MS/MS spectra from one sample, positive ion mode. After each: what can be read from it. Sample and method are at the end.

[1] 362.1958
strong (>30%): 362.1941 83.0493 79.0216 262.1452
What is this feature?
The ion is C20H28NO5+. A better scan would help confirm this.

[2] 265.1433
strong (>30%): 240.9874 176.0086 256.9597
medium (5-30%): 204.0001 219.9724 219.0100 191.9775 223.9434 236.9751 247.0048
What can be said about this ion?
Best ion formula, uncertain: C15H21O4+. Much of the strong signal is not assigned to this ion.

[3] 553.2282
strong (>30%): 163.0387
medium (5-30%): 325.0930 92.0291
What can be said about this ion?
The ion is C27H37O12+.
Fragment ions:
  m/z 163.0387 C9H7O3+

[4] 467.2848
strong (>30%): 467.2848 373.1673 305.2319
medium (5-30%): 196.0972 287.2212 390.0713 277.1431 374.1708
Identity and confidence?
Best ion formula, uncertain: C22H43O10+. A better scan would help confirm this.

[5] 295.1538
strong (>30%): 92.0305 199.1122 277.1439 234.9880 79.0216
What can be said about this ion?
Best ion formula, uncertain: C16H23O5+. Much of the strong signal is not assigned to this ion.

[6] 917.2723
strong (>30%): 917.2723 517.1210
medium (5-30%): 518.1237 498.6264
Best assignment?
The ion is C43H49O22+. A better scan would help confirm this.

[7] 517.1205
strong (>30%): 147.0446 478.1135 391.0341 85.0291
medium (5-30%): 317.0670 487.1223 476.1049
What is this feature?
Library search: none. No formula scored well.

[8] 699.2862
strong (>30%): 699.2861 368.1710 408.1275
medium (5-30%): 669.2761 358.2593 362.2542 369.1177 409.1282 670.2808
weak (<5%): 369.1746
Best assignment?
Best ion formula, uncertain: C33H47O16+. A better scan would help confirm this.
